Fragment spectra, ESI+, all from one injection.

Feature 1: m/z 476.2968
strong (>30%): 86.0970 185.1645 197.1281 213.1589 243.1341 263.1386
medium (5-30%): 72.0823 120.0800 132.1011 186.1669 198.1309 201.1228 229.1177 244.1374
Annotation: Low-mass fragments fit 86.0970 C5H12N+. Commonly read as 86.0970 (leucine or isoleucine immonium), though other structures fit. Observed at 3.3 min.

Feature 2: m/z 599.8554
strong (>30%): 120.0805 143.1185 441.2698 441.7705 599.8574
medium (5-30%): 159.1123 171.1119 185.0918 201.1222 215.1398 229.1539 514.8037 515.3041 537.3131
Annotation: Unassigned. Observed at 3.5 min.

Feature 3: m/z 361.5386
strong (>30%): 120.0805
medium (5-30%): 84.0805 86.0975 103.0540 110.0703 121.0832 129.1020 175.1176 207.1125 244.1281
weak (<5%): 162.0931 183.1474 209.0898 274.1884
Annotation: Low-mass fragments fit 110.0703 C5H8N3+, 103.0540 C8H7+, 84.0805 C5H10N+. Observed at 3.5 min.

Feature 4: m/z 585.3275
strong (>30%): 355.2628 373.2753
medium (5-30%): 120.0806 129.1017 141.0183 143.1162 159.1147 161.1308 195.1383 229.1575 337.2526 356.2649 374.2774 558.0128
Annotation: Low-mass fragments fit 141.0183 C6H5O4+. Observed at 4.5 min.

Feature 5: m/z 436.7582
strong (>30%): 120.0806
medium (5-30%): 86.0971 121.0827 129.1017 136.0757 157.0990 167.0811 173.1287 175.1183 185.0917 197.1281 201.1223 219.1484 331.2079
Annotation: Low-mass fragments fit 136.0757 C8H10NO+, 86.0971 C5H12N+. Commonly read as 86.0971 (leucine or isoleucine immonium), though other structures fit. Observed at 3.3 min.

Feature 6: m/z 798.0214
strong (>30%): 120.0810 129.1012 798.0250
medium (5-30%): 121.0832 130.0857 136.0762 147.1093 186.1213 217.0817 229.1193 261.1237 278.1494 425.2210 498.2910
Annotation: Low-mass fragments fit 136.0762 C8H10NO+. Commonly read as 136.0762 (tyrosine immonium), though other structures fit. Observed at 3.8 min.

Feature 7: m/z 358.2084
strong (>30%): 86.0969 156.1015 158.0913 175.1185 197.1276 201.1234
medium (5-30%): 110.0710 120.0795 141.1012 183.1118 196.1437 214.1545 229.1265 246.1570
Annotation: Tentative formulas, best first: C15H28N5O5+, score 0.19. Low-mass fragments fit 158.0913 C6H12N3O2+, 110.0710 C5H8N3+, 86.0969 C5H12N+. Commonly read as 110.0710 (histidine immonium), 86.0969 (leucine or isoleucine immonium), though other structures fit. Observed at 2.7 min.

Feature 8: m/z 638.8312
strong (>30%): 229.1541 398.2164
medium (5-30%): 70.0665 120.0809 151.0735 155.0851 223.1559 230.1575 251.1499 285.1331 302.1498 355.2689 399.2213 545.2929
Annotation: Low-mass fragments fit 155.0851 C12H11+. Observed at 5.3 min.

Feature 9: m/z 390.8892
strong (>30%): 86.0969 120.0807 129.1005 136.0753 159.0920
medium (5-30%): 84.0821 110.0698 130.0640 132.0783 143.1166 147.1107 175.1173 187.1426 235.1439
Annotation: Low-mass fragments fit 86.0969 C5H12N+. Commonly read as 86.0969 (leucine or isoleucine immonium), though other structures fit. Observed at 3.1 min.

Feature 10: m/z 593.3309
strong (>30%): 343.1652 [C19H23N2O4+] 344.1721 [C19H24N2O4+•]
medium (5-30%): 345.1741 466.2336 [C26H32N3O5+] 468.2487 [C26H34N3O5+] 469.2558 591.3176 593.3341 [precursor]
weak (<5%): 86.0970 120.0785 159.0903 285.1608 467.2434 470.2693 [C31H36NO3+]
Annotation: Ion C33H45N4O6+, likely [M+H]+ of C33H44N4O6; structure open. Class: Tetrapyrroles and derivatives. Observed at 4.7 min.
Ranked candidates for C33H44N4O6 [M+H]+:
- CCC1=C(C)C(Cc2[nH]c(C=C3N=C(CC4NC(=O)C(C)C4CC)C(C)=C3CCC(=O)O)c(CCC(=O)O)c2C)NC1=O (in silico): 0.16
- other: 0.84

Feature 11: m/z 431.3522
strong (>30%): 151.0746 [C9H11O2+]
medium (5-30%): 123.0811 [C8H11O+] 152.0787 307.2637 [C20H35O2+]
weak (<5%): 121.1003 123.1152 126.0215 153.0827 163.1454 289.2492 308.2633
Annotation: Ion C28H47O3+, likely [M+H]+ of C28H46O3; structure open. Class: Prenol lipids. Observed at 6.4 min.
Ranked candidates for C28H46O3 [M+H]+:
- Cc1c(O)cc2c(c1C)OC(C)(CCCC(C)CCCC(C)CCCC(C)C=O)CC2 (in silico): 0.08
- Cc1c(O)cc2c(c1C)OC(C)(CCCC(C)CCCC(C)CCCC(C)C)CC2=O: 0.04
- Cc1c(O)cc2c(c1C)OC(C)(CCCC(C)CCCC(C)CCC1OC1(C)C)CC2 (in silico): 0.03
- other: 0.85

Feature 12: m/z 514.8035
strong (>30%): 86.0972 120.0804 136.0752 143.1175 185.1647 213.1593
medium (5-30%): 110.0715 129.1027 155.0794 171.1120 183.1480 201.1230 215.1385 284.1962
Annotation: No confident match or formula. Observed at 3.5 min.

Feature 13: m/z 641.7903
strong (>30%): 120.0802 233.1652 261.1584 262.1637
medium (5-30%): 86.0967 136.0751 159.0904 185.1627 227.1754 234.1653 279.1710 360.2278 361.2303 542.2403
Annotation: Low-mass fragments fit 86.0967 C5H12N+. Observed at 4.6 min.

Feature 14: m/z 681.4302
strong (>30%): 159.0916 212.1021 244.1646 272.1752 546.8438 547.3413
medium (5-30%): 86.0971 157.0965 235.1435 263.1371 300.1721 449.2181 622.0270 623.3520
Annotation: Low-mass fragments fit 159.0916 C10H11N2+, 86.0971 C5H12N+. Commonly read as 159.0916 (tryptophan immonium), 86.0971 (leucine or isoleucine immonium), though other structures fit. Observed at 4.2 min.

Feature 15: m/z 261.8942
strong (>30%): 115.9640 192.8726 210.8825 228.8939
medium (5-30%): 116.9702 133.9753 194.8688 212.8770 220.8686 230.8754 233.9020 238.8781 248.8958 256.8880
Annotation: Reads as inorganic or metal-containing ion. Observed at 10.5 min.

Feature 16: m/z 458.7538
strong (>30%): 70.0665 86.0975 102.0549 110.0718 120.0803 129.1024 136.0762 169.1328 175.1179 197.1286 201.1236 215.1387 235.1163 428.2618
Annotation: Low-mass fragments fit 136.0762 C8H10NO+, 102.0549 C4H8NO2+. Commonly read as 136.0762 (tyrosine immonium), though other structures fit. Observed at 2.9 min.

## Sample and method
Sample origin: Mus musculus
MS platform: impact
Study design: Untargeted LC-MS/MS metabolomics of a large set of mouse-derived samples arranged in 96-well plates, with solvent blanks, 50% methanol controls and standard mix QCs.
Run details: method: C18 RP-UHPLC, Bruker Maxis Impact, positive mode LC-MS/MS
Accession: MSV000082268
